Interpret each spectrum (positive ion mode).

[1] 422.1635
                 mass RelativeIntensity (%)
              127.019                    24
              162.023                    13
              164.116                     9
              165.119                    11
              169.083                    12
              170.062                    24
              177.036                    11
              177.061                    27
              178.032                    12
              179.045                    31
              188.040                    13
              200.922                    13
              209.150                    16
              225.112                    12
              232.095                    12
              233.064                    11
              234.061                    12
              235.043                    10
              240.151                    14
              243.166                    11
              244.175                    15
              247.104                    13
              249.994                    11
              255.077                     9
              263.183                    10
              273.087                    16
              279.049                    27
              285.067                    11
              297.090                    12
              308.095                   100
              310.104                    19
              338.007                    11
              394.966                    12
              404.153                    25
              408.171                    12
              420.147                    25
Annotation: Losses from the precursor: H2O to 404.153. Elutes at 1.2 min.

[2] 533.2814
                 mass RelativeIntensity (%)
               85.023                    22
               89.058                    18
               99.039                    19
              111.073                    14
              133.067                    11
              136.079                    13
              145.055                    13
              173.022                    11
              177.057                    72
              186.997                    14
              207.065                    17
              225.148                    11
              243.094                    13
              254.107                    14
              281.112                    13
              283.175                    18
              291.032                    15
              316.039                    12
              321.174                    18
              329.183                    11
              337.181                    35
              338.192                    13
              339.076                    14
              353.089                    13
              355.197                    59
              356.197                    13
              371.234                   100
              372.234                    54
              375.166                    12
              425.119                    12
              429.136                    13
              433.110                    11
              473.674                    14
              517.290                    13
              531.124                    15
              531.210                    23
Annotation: Composition C22H45O14+; not identified further. Another ion of the same compound would help confirm this. Elutes at 1.7 min.

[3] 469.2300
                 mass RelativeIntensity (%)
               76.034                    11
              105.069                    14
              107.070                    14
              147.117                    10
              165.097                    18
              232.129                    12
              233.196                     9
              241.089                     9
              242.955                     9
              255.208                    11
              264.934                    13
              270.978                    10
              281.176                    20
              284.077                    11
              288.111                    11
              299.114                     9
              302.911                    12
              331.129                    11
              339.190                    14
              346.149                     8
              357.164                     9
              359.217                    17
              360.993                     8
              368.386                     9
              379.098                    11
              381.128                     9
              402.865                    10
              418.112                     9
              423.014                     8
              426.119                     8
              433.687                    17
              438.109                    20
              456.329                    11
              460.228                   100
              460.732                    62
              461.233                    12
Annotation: Small ions: 147.117 C11H15+, 107.070 C4H11O3+. Elutes at 7.0 min.

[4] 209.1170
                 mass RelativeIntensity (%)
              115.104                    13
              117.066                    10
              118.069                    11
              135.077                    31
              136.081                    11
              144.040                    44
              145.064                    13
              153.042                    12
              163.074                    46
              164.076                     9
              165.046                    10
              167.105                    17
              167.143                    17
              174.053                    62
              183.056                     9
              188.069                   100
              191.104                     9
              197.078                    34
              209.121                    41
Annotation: Losses from the precursor: C2H2O to 167.105, C2H6O to 163.074. Elutes at 5.8 min.

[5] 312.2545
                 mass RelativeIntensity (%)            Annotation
               81.067                    10
              113.131                    12 C8H17+ loss of C10H17NO3
              121.061                    10
              158.100                    11
              165.090                    16 C10H13O2+ loss of C8H21NO
              171.117                     5 C13H15+ loss of C5H19NO3
              173.119                     8
              183.099                   100 C10H15O3+ loss of C8H19N
              184.099                    14
              195.140                     7
              267.226                    11
              275.120                    11
              277.263                     9
              293.166                     5
              307.161                    11
Annotation: Composition C18H34NO3+; not identified further. A better scan would help confirm this. Elutes at 7.5 min.

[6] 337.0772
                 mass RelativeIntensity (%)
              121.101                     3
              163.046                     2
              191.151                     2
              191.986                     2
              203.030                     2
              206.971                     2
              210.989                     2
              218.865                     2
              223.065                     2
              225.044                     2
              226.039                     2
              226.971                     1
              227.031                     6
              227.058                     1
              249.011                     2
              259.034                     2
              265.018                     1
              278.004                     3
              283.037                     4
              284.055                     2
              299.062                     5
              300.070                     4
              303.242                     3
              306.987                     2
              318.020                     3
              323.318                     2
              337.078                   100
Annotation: Losses from the precursor: C3H9N to 278.004. Small ions: 121.101 C9H13+. Elutes at 6.6 min.

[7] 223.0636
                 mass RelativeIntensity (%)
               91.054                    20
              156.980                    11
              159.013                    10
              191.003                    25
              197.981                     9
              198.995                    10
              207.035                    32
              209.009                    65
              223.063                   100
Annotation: Reads as iron adduct ion (FeC7H19O4+). Elutes at 11.3 min.

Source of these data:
Organism: Citrus sinensis
Acquired on: maXis 4G
Run details: extract: ethanol (100%); material: leaf
Data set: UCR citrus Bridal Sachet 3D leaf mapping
